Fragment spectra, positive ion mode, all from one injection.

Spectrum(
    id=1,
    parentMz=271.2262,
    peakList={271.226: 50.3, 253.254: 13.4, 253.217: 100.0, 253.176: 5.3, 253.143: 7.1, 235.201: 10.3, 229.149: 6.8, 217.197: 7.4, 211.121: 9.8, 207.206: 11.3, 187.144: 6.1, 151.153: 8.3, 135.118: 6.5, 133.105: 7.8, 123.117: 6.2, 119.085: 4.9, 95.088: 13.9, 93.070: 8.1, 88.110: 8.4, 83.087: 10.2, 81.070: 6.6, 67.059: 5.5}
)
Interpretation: C16H31O3+; most likely C16H30O3 as [M+H]+. No structure assigned. Estimated probability 0.81. Eluted at 39 s.
Peak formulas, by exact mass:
m/z 271.226 C16H31O3+ precursor
m/z 253.217 C16H29O2+
m/z 217.197 C16H25+
m/z 123.117 C9H15+
m/z 119.085 C9H11+
m/z 93.070 C7H9+
m/z 81.070 C6H9+
Possible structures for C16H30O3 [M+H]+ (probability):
8-Oxohexadecanoic acid, CCCCCCCCC(=O)CCCCCCC(=O)O: 0.23
hexadeca-1,3-diene-1,1,2-triol, CCCCCCCCCCCCC=CC(O)=C(O)O: 0.05
10-keto palmitic acid, CCCCCCC(=O)CCCCCCCCC(=O)O: 0.04
something else: 0.68

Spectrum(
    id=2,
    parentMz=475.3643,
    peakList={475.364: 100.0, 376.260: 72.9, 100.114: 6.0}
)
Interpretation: Candidate ion formulas, none certain: C27H47N4O3+ 0.08. Eluted at 40 s.

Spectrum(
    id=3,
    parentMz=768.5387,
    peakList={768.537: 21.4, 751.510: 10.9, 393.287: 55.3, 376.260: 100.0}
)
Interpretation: Best ion formula, uncertain: C42H70N7O6+. This ion alone may not settle the call. Estimated probability 0.69. Eluted at 41 s.
Peak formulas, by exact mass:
m/z 768.537 C42H70N7O6+ precursor
m/z 751.510 C42H67N6O6+
m/z 393.287 C21H37N4O3+
m/z 376.260 C21H34N3O3+

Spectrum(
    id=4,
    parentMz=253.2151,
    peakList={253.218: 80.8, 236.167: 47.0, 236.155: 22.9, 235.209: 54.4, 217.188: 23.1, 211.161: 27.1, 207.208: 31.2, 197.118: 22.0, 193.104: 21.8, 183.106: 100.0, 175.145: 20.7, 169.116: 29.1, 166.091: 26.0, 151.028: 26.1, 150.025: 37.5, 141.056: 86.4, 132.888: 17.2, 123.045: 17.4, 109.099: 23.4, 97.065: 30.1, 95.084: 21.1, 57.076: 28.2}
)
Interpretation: Best ion formula, uncertain: C16H29O2+. A better scan would help confirm this. Eluted at 45 s.

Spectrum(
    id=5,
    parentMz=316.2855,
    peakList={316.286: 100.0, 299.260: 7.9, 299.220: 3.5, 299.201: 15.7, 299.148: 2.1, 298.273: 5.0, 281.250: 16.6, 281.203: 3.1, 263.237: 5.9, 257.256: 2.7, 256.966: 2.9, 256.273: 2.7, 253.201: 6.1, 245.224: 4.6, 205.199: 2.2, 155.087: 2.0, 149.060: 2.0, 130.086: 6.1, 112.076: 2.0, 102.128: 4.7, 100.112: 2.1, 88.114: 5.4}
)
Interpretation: Ion formula C18H38NO3+; adduct and structure open. Eluted at 46 s.

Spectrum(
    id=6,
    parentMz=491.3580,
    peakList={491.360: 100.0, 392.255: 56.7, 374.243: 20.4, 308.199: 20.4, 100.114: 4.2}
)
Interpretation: Candidate ion formulas, none certain: C27H47N4O4+ 0.22. Eluted at 48 s.

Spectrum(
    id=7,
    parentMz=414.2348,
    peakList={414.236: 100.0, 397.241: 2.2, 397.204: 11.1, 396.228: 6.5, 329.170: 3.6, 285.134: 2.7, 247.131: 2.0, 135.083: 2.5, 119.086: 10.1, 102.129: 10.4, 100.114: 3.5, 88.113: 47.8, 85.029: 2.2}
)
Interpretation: C21H33N3NaO4+; most likely C21H33N3O4 as [M+Na]+. No structure assigned. Likely class: Benzene and substituted derivatives. This ion alone may not settle the call. Estimated probability 0.88. Eluted at 52 s.
Peak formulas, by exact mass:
m/z 414.236 C21H33N3NaO4+ precursor
m/z 396.228 C21H31N3NaO3+
m/z 247.131 C13H20NaO3+
m/z 119.086 C9H11+
m/z 102.129 C6H16N+
m/z 88.113 C5H14N+
m/z 85.029 C4H5O2+

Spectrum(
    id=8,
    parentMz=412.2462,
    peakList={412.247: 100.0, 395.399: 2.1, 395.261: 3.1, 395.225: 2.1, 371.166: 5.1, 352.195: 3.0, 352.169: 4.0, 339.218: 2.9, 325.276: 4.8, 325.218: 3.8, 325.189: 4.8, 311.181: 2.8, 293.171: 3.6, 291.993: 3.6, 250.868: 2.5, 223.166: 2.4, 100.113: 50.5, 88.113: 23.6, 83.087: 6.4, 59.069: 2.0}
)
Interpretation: Candidate ion formulas, none certain: C25H34NO4+ 0.17. Small ions: 100.113 C6H14N+, 88.113 C5H14N+, 83.087 C6H11+. Eluted at 53 s.

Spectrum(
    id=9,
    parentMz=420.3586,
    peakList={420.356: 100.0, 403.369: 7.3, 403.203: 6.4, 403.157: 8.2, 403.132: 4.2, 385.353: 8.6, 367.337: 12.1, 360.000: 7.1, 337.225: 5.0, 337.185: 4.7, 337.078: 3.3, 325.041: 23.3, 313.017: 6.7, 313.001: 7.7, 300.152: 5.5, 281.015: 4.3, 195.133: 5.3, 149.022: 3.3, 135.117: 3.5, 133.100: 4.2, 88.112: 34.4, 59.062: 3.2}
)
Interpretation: Small ions: 135.117 C10H15+, 88.112 C5H14N+. Eluted at 54 s.

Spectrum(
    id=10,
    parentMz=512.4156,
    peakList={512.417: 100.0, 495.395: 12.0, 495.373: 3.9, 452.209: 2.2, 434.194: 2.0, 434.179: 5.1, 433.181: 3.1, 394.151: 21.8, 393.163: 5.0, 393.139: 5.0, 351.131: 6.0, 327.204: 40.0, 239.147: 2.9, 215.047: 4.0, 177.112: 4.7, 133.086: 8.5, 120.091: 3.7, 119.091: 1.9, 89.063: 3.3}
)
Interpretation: Best ion formula, uncertain: C26H58NO8+. A better scan would help confirm this. Eluted at 54 s.

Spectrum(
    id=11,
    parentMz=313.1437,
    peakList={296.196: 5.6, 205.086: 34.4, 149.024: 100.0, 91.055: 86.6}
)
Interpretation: [M+H]+ of C19H20O4; probably Benzyl butyl phthalate, CCCCOC(=O)c1ccccc1C(=O)OCc1ccccc1 or a near isomer. Likely class: Benzene and substituted derivatives. Estimated probability 0.80. Eluted at 55 s.
Peak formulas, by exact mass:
m/z 205.086 C12H13O3+
m/z 149.024 C8H5O3+
m/z 91.055 C7H7+
Possible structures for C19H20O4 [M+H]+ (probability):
Benzyl butyl phthalate, CCCCOC(=O)c1ccccc1C(=O)OCc1ccccc1: 0.45
something else: 0.55

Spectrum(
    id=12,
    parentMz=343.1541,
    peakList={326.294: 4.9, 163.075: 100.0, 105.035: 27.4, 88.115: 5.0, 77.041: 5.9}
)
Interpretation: [M+H]+ of C20H22O5; probably Di(propylene glycol) dibenzoate, CC(COCC(C)OC(=O)c1ccccc1)OC(=O)c1ccccc1 or a near isomer. A better scan would help confirm this. Estimated probability 0.71. Eluted at 55 s.
Peak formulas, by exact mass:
m/z 163.075 C10H11O2+
m/z 105.035 C7H5O+
Possible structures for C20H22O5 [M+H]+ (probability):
Di(propylene glycol) dibenzoate, CC(COCC(C)OC(=O)c1ccccc1)OC(=O)c1ccccc1: 0.47
3-(3-benzoyloxypropoxy)propyl benzoate, O=C(OCCCOCCCOC(=O)c1ccccc1)c1ccccc1: 0.07
2-(2-benzoyloxypropoxy)propyl benzoate, CC(COC(=O)c1ccccc1)OCC(C)OC(=O)c1ccccc1: 0.07
something else: 0.39

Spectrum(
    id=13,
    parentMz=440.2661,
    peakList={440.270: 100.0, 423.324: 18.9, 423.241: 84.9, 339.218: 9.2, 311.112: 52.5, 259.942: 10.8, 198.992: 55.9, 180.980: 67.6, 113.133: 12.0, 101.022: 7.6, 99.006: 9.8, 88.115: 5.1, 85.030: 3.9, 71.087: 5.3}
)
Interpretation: [M+NH4]+ of C20H38O7S, probably Docusate, CCCCC(CC)COC(=O)CC(C(=O)OCC(CC)CCCC)S(=O)(=O)O. Likely class: Fatty Acyls. Estimated probability 0.76. Eluted at 56 s.
Peak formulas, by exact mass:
m/z 440.270 C20H42NO7S+ precursor
m/z 423.241 C20H39O7S+
m/z 339.218 C19H31O5+
m/z 180.980 C4H5O6S+
m/z 113.133 C8H17+ (*CC(CC)CCCC)
m/z 71.087 C5H11+
Possible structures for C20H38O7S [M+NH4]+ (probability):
Docusate, CCCCC(CC)COC(=O)CC(C(=O)OCC(CC)CCCC)S(=O)(=O)O: 0.76
1,4-dioctoxy-1,4-dioxobutane-2-sulfonic acid, CCCCCCCCOC(=O)CC(C(=O)OCCCCCCCC)S(=O)(=O)O: 0.04
something else: 0.20

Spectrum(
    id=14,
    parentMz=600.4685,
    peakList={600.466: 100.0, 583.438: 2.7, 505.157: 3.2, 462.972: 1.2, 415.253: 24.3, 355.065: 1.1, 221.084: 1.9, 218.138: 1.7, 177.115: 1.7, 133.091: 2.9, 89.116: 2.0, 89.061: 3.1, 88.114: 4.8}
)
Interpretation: Tentatively Polidocanol, CCCCCCCCCCCCOCCOCCOCCOCCOCCOCCOCCOCCOCCO or a related isomer (C30H62O10, [M+NH4]+). Likely class: Organooxygen compounds. Estimated probability 0.64. Eluted at 57 s.
Peak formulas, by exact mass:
m/z 600.466 C30H66NO10+ precursor
m/z 415.253 C18H39O10+
m/z 218.138 C10H20NO4+
m/z 89.061 C4H9O2+
Possible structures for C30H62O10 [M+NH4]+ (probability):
Polidocanol, CCCCCCCCCCCCOCCOCCOCCOCCOCCOCCOCCOCCOCCO: 0.64
CCCCCCOCCOCCOCCOCCOCCOCCOCCOCCOCCOCCCCCC: 0.04
something else: 0.32

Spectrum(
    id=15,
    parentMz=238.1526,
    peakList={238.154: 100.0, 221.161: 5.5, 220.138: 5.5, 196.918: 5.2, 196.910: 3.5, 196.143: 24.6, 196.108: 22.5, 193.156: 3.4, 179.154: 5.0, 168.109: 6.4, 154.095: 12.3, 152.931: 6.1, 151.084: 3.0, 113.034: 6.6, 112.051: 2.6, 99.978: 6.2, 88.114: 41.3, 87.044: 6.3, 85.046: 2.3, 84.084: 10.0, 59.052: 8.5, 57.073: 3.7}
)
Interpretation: Neutral losses: C2H2O to 196.143. Small ions: 87.044 C4H7O2+. Eluted at 57 s.

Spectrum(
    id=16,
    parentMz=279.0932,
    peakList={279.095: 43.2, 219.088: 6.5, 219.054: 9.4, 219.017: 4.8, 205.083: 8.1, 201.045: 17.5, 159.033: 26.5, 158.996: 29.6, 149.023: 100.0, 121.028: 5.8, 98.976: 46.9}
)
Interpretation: Best ion formula, uncertain: C18H16OP+. This spectrum alone may not be enough to confirm it. Some main peaks are unassigned, so the spectrum may be mixed. Eluted at 58 s.

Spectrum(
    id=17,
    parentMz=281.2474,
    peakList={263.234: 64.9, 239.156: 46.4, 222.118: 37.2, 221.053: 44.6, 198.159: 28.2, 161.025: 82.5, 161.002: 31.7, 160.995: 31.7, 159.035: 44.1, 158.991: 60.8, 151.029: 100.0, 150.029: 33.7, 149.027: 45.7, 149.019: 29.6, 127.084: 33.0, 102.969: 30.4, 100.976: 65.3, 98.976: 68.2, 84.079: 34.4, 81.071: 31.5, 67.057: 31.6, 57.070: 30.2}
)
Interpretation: Small ions: 57.070 C4H9+. Eluted at 58 s.

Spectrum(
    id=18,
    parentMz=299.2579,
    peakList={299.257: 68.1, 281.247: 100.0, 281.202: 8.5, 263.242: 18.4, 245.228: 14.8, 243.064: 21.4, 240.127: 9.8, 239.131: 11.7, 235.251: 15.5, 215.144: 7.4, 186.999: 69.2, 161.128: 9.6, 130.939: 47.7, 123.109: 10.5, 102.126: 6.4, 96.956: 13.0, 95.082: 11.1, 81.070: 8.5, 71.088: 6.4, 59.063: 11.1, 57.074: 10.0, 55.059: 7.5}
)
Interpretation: C18H35O3+; most likely C18H34O3 as [M+H]+. No structure assigned. Eluted at 58 s.

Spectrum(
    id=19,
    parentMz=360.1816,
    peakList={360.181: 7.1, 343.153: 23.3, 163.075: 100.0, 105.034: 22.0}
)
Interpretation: Tentatively Di(propylene glycol) dibenzoate, CC(COCC(C)OC(=O)c1ccccc1)OC(=O)c1ccccc1 or a related isomer (C20H22O5, [M+NH4]+). Estimated probability 0.58. Eluted at 58 s.
Peak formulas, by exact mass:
m/z 360.181 C20H26NO5+ precursor
m/z 343.153 C20H23O5+
m/z 163.075 C10H11O2+
m/z 105.034 C7H5O+
Possible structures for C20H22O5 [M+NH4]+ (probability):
Di(propylene glycol) dibenzoate, CC(COCC(C)OC(=O)c1ccccc1)OC(=O)c1ccccc1: 0.40
3-(3-benzoyloxypropoxy)propyl benzoate, O=C(OCCCOCCCOC(=O)c1ccccc1)c1ccccc1: 0.08
2-(2-benzoyloxypropoxy)propyl benzoate, CC(COC(=O)c1ccccc1)OCC(C)OC(=O)c1ccccc1: 0.04
2-(1-benzoyloxypropan-2-yloxy)propyl benzoate, CC(COC(=O)c1ccccc1)OC(C)COC(=O)c1ccccc1: 0.03
something else: 0.45

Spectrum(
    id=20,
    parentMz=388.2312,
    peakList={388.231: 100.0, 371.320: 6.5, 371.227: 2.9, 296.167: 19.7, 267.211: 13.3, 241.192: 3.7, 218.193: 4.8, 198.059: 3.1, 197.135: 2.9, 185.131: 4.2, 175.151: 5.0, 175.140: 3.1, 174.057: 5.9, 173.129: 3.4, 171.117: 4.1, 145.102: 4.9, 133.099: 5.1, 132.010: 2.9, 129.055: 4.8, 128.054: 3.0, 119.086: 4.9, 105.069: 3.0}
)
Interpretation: Small ions: 171.117 C13H15+, 145.102 C11H13+, 119.086 C9H11+. Eluted at 58 s.

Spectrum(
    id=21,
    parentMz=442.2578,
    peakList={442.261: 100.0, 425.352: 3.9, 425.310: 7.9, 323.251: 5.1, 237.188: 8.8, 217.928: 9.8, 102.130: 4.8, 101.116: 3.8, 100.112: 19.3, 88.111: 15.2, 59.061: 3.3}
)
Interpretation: Small ions: 100.112 C6H14N+, 88.111 C5H14N+, 59.061 C2H7N2+. Eluted at 59 s.

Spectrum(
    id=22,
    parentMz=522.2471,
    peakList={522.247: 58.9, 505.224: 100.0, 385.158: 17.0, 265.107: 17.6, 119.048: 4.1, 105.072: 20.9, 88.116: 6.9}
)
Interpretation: Candidate ion formulas, none certain: C27H36F3N3O2P+ 0.14. Eluted at 59 s.

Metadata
Sample origin: Mus musculus
Study design: Lipidomics of plasma, kidney, sciatic nerve and retina from control (db/m) and diabetic (db/db) mice. The study compares diabetic with control animals within each tissue to look at microvascular complications.
Health: diabetic
Material: retina
Enos background: +/+
Genotype: db/db
Title: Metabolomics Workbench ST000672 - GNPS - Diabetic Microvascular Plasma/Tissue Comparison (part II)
